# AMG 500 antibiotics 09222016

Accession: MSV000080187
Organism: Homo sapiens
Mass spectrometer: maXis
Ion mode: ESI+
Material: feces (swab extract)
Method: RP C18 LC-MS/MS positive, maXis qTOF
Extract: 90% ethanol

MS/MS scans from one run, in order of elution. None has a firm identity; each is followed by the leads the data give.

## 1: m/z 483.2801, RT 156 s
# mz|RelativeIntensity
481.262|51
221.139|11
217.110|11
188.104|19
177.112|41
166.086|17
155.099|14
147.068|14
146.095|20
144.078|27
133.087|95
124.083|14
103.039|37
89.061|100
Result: Small ions: 166.086 C9H12NO2+, 103.039 C4H7O3+.

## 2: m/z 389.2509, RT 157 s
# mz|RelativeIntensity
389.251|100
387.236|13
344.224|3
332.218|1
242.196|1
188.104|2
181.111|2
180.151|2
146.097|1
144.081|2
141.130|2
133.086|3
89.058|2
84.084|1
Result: Small ions: 146.097 C10H12N+, 144.081 C10H10N+, 133.086 C6H13O3+. Often a marker: 133.086 (polyethylene glycol unit); isomers are possible.

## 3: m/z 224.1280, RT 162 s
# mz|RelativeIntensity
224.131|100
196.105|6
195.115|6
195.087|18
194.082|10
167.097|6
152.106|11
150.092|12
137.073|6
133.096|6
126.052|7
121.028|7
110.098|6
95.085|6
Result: Precursor loses C5H7NO3 to 95.085. Small ions: 95.085 C7H11+.

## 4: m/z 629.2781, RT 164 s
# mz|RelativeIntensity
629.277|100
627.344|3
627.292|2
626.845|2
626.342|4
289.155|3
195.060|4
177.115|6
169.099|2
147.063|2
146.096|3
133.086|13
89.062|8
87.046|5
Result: The ion is C28H46NaO14+. Another ion of the same compound would help confirm this.

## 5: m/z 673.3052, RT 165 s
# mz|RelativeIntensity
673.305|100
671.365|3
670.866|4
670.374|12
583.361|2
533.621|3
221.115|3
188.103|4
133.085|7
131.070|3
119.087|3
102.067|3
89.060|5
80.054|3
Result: Best ion formula, uncertain: C30H50NaO15+. This scan alone may not settle the call.

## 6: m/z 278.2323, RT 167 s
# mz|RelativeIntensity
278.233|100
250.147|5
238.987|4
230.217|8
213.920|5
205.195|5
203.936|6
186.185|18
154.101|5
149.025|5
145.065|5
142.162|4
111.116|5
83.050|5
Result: Best ion formula, uncertain: C14H32NO4+.

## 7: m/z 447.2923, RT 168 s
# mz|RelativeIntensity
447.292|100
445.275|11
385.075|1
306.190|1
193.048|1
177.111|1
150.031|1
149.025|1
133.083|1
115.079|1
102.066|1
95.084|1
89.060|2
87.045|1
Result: Best ion formula, uncertain: C21H44NaO8+. Another ion of the same compound would help confirm this.

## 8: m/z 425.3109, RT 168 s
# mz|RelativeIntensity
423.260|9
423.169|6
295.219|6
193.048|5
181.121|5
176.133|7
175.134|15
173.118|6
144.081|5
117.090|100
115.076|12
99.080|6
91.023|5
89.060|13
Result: [M+H]+ of C21H44O8; best candidate, uncertain: PPG (7), CC(O)COC(C)COC(C)COC(C)COC(C)COC(C)COC(C)CO. Likely class: Organooxygen compounds. Confidence 0.60.
Annotated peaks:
  m/z 89.060 C4H9O2+
  m/z 99.080 C6H11O+
  m/z 117.090 C6H13O2+
Ranked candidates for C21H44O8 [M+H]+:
  PPG (7), CC(O)COC(C)COC(C)COC(C)COC(C)COC(C)COC(C)CO, p=0.60
  CC(O)COCC(C)OCC(C)OCC(C)OCC(C)OCC(C)OCC(C)O, p=0.04
  not listed, p=0.36

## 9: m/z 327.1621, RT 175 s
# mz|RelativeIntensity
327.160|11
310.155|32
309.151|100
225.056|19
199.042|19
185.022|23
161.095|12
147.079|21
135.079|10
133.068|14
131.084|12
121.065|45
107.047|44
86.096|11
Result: Precursor loses H2O to 309.151. Small ions: 131.084 C10H11+, 121.065 C8H9O+, 86.096 C5H12N+.

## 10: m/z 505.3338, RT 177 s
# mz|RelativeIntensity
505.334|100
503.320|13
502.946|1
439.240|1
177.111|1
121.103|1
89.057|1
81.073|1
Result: The ion is C24H50NaO9+. Another ion of the same compound would help confirm this.

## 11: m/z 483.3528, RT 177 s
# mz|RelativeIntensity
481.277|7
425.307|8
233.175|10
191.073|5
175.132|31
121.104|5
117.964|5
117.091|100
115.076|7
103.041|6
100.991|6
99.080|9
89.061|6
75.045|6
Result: [M+H]+ of C24H50O9, probably PPG (8), CC(O)COC(C)COC(C)COC(C)COC(C)COC(C)COC(C)COC(C)CO. Likely class: Organooxygen compounds. Confidence 0.83.
Annotated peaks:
  m/z 75.045 C3H7O2+
  m/z 99.080 C6H11O+
  m/z 115.076 C6H11O2+
  m/z 117.091 C6H13O2+
  m/z 175.132 C9H19O3+
Ranked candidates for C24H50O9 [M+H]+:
  PPG (8), CC(O)COC(C)COC(C)COC(C)COC(C)COC(C)COC(C)COC(C)CO, p=0.83
  CC(O)COC(C)COC(C)COC(C)COCC(C)OCC(C)OCC(C)OCC(C)O, p=0.04
  not listed, p=0.13

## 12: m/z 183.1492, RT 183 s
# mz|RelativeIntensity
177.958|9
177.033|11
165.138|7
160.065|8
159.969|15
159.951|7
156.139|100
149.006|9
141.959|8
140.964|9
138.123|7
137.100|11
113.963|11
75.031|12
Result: The ion is C10H19N2O+. This scan alone may not settle the call.

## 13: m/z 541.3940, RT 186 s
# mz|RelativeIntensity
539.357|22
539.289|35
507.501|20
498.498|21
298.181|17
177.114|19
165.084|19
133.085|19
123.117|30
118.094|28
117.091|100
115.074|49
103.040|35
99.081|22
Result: Best ion formula, uncertain: C27H57O10+.

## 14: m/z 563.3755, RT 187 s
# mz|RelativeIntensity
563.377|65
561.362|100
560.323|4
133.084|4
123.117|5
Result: Best ion formula, uncertain: C27H56NaO10+. Another ion of the same compound would help confirm this.

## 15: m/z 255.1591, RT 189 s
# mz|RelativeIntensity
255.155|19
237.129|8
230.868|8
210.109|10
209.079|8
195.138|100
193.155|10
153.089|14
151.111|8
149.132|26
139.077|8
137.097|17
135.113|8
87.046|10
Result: Best ion formula, uncertain: C14H23O4+. Confidence 0.79.
Annotated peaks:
  m/z 149.132 C11H17+
  m/z 151.111 C10H15O+
  m/z 195.138 C12H19O2+ (loss of C2H4O2)
Ranked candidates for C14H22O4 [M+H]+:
  (6-heptyl-5-oxo-2H-pyran-2-yl) acetate, CCCCCCCC1OC(OC(C)=O)C=CC1=O, p=0.11
  CC1CC2(CC(=O)O)CCCC(CC(=O)O)(C1)C2, p=0.04
  CCCC1CC(=O)C(C(C)C)C(=O)C1C(=O)OC, p=0.03
  not listed, p=0.82

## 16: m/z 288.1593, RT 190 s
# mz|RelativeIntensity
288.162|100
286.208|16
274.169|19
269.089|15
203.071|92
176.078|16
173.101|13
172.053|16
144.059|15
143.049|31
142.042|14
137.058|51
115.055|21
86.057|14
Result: No confident match or formula.

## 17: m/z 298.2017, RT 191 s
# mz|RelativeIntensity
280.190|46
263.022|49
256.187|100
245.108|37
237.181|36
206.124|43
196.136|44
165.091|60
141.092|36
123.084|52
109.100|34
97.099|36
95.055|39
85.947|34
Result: Best ion formula, uncertain: C16H28NO4+. Some main peaks are unassigned, so the spectrum may be mixed.

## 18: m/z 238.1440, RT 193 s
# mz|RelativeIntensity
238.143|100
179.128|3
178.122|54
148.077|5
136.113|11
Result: Likely formula C13H19NO3 ([M+H]+, ion C13H20NO3+). This scan alone may not settle the call. Confidence 0.79.
Annotated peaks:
  m/z 136.113 C9H14N+
  m/z 178.122 C11H16NO+ (loss of C2H4O2)
  m/z 238.143 precursor

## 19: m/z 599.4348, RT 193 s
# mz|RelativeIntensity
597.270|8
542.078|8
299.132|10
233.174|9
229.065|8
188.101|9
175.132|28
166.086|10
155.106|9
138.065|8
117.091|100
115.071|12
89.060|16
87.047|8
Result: [M+H]+ of C30H62O11; best candidate, uncertain: PPG (10), CC(O)COC(C)COC(C)COC(C)COC(C)COC(C)COC(C)COC(C)COC(C)COC(C)CO. Likely class: Organooxygen compounds. Confidence 0.66.
Annotated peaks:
  m/z 89.060 C4H9O2+
  m/z 117.091 C6H13O2+
  m/z 155.106 C9H15O2+
  m/z 175.132 C9H19O3+
  m/z 233.174 C12H25O4+
  m/z 299.132 C11H23O9+
Ranked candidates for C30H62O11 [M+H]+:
  PPG (10), CC(O)COC(C)COC(C)COC(C)COC(C)COC(C)COC(C)COC(C)COC(C)COC(C)CO, p=0.66
  CC(O)COC(C)COC(C)COC(C)COC(C)COCC(C)OCC(C)OCC(C)OCC(C)OCC(C)O, p=0.15
  not listed, p=0.19

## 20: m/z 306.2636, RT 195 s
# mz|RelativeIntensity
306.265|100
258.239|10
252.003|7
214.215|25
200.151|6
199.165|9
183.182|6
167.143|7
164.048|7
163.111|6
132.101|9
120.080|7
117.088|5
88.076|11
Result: Small ions: 88.076 C4H10NO+.

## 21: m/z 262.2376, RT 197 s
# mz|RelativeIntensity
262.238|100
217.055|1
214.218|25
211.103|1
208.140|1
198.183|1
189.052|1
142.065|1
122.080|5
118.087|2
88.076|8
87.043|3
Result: Best ion formula, uncertain: C14H32NO3+. This scan alone may not settle the call.

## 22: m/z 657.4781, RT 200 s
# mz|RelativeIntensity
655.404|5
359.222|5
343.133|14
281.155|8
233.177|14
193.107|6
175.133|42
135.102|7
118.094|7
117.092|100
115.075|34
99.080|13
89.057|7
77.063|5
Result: [M+H]+ of C33H68O12, probably PPG (11), CC(O)COC(C)COC(C)COC(C)COC(C)COC(C)COC(C)COC(C)COC(C)COC(C)COC(C)CO. Confidence 0.83.
Annotated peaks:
  m/z 99.080 C6H11O+
  m/z 115.075 C6H11O2+
  m/z 117.092 C6H13O2+
  m/z 175.133 C9H19O3+
  m/z 193.107 C8H17O5+
  m/z 359.222 C22H31O4+
Ranked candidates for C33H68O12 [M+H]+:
  PPG (11), CC(O)COC(C)COC(C)COC(C)COC(C)COC(C)COC(C)COC(C)COC(C)COC(C)COC(C)CO, p=0.83
  not listed, p=0.17

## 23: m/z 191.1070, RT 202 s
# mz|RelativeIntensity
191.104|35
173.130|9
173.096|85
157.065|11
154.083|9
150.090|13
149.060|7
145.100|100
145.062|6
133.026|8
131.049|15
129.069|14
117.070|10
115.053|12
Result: [M+H]+ of C12H14O2, probably Butylphthalide, CCCCC1OC(=O)c2ccccc21. Likely class: Benzofurans. Confidence 0.70.
Annotated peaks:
  m/z 117.070 C9H9+ (loss of C3H6O2)
  m/z 129.069 C10H9+ (loss of C2H6O2)
  m/z 131.049 C9H7O+ (loss of C3H8O)
  m/z 145.100 C11H13+ (loss of CH2O2)
  m/z 149.060 C9H9O2+ (loss of C3H6)
  m/z 157.065 C11H9O+ (loss of CH6O)
  m/z 173.096 C12H13O+ (loss of H2O)
Ranked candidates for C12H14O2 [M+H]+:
  Butylphthalide, CCCCC1OC(=O)c2ccccc21, p=0.70
  not listed, p=0.30

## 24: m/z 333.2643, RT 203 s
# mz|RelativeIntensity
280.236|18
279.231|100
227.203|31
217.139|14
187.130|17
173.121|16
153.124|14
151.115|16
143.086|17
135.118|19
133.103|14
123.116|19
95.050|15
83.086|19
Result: Best ion formula, uncertain: C18H37O5+. This scan alone may not settle the call.

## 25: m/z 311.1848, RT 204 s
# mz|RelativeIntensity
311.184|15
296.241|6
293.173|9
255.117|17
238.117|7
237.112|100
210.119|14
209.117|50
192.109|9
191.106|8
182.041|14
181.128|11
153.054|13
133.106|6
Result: Likely formula C17H26O5 ([M+H]+, ion C17H27O5+). Confidence 0.78.
Annotated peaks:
  m/z 153.054 C8H9O3+
  m/z 191.106 C12H15O2+
  m/z 209.117 C12H17O3+
  m/z 237.112 C13H17O4+ (loss of C4H10O)
  m/z 293.173 C17H25O4+ (loss of H2O)

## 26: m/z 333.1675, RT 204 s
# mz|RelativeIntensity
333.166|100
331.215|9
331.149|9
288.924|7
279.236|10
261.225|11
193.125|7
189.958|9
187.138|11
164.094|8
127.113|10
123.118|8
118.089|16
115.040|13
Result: Best ion formula, uncertain: C17H26NaO5+. Another ion of the same compound would help confirm this.

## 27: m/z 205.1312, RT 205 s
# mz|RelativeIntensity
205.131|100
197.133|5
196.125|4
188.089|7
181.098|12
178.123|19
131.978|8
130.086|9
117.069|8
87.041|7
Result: The ion is C10H18N2NaO+. This scan alone may not settle the call.

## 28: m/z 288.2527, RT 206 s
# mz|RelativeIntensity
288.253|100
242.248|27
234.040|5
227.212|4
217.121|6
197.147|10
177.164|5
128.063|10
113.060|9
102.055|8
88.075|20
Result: Likely formula C16H33NO3 ([M+H]+, ion C16H34NO3+). Confidence 0.70.
Annotated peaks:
  m/z 88.075 C4H10NO+
  m/z 102.055 C4H8NO2+
  m/z 113.060 C6H9O2+
  m/z 177.164 C13H21+
  m/z 242.248 C15H32NO+ (loss of CH2O2)
  m/z 288.253 precursor
Ranked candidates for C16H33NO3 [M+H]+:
  2-(dodecylamino)-4-hydroxybutanoic acid, CCCCCCCCCCCCNC(CCO)C(=O)O, p=0.12
  2-amino-3-tridecoxypropanoic acid, CCCCCCCCCCCCCOCC(N)C(=O)O, p=0.04
  2-[dodecyl(2-hydroxyethyl)amino]acetic acid, CCCCCCCCCCCCN(CCO)CC(=O)O, p=0.03
  not listed, p=0.81

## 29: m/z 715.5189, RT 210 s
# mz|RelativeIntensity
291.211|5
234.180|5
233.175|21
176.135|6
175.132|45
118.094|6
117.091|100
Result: [M+H]+ of C36H74O13; probably PPG (12), CC(O)COC(C)COC(C)COC(C)COC(C)COC(C)COC(C)COC(C)COC(C)COC(C)COC(C)COC(C)CO or a near isomer. Likely class: Organooxygen compounds. Confidence 0.81.
Annotated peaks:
  m/z 117.091 C6H13O2+
  m/z 175.132 C9H19O3+
  m/z 233.175 C12H25O4+
  m/z 291.211 C22H27+
Ranked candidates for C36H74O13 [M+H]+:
  PPG (12), CC(O)COC(C)COC(C)COC(C)COC(C)COC(C)COC(C)COC(C)COC(C)COC(C)COC(C)COC(C)CO, p=0.35
  not listed, p=0.65
